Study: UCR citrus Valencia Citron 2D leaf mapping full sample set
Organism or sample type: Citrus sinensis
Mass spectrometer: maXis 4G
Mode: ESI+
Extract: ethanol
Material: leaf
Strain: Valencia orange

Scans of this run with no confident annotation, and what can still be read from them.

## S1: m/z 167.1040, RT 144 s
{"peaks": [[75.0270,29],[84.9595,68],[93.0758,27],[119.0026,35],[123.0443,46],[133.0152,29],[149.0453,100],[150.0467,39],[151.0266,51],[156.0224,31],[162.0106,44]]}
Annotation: Best ion formula, uncertain: C6H11N6+. This scan alone may not settle the call.

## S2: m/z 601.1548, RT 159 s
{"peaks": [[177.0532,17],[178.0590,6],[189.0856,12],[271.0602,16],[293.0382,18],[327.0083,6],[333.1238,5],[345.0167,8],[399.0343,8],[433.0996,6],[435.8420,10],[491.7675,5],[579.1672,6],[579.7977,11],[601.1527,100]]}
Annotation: Fragments: 433.0996 C17H21O13+, 327.0083 C14H8NaO8+, 271.0602 C15H11O5+. Best ion formula, uncertain: C27H30NaO14+.

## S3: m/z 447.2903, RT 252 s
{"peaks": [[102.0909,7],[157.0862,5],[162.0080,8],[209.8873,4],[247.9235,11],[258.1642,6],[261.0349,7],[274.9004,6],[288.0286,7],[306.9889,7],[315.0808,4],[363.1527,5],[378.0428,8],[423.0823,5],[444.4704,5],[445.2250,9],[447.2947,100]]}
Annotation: Best ion formula, uncertain: C21H44NaO8+. Another ion of the same compound would help confirm this.

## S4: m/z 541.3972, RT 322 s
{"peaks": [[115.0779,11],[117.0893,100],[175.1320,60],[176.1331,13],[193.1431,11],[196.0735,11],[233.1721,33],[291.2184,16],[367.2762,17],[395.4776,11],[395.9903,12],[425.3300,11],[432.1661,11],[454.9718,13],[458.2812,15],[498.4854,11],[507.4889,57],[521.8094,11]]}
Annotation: Fragments: 233.1721 C12H25O4+, 193.1431 C9H21O4+, 175.1320 C9H19O3+, 117.0893 C6H13O2+. [M+H]+ of C27H56O10, probably PPG (9), CC(O)COC(C)COC(C)COC(C)COC(C)COC(C)COC(C)COC(C)COC(C)CO.

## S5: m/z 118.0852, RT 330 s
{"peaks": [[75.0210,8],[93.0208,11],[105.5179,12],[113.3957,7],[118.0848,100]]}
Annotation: Best ion formula, uncertain: C5H12NO2+. This scan alone may not settle the call.

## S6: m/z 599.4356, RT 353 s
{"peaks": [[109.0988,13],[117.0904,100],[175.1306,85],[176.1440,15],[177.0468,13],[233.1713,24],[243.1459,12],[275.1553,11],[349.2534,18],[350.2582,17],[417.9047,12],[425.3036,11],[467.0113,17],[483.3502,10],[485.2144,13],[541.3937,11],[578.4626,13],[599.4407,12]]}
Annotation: Main product ions: 541.3937 C27H57O10+, 483.3502 C24H51O9+, 117.0904 C6H13O2+. Tentatively PPG (10), CC(O)COC(C)COC(C)COC(C)COC(C)COC(C)COC(C)COC(C)COC(C)COC(C)CO (C30H62O11, [M+H]+). Some main peaks are unassigned, so the spectrum may be mixed.

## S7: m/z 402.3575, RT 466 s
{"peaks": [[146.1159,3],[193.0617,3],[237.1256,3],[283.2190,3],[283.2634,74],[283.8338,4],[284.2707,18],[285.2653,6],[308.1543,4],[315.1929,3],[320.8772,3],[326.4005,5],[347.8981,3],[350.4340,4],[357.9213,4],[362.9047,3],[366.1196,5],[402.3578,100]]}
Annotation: Main product ions: 283.2634 C18H35O2+, 146.1159 C7H16NO2+. Best ion formula, uncertain: C23H48NO4+.

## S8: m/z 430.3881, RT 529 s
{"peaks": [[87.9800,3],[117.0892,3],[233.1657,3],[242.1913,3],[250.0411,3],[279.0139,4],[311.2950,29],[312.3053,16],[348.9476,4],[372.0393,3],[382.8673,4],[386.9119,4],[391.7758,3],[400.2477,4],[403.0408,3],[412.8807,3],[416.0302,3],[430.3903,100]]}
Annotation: Best ion formula, uncertain: C25H52NO4+.
